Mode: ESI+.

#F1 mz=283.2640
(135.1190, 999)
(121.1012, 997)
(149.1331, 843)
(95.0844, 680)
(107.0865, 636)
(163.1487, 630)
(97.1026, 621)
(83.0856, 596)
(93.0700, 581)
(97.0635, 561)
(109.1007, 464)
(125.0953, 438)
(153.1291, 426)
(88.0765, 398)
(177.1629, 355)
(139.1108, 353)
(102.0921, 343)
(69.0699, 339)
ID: Fragments with one fitting formula: 109.1007 C8H13+, 83.0856 C6H11+, 69.0699 C5H9+. Retention 9.0 min.

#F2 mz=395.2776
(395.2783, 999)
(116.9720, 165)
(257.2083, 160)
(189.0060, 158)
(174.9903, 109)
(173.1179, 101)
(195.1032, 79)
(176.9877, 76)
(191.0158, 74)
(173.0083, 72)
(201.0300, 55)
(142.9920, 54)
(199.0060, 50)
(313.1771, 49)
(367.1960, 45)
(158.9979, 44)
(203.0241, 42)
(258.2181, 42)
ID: Fragments with one fitting formula: 173.1179 C9H17O3+, 173.0083 C6H5O6+. Retention 8.9 min.

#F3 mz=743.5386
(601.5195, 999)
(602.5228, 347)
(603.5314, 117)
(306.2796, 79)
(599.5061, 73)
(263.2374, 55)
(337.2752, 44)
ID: Ion formula probably C41H77NO8P+. The selected precursor is its M+1 isotope peak. Retention 9.4 min.

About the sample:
Source given for the study: food fermentation metagenome
Instrument: maXis
Preparation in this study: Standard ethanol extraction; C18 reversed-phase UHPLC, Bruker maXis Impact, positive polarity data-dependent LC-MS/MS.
Material: Tempeh_fermented_legume_product
Food description: cooked chickpea/sunflower seed tempeh
Extract: ethanol
Method: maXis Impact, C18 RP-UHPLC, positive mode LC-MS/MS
Project: GFOP - Food - Plate4 fermented
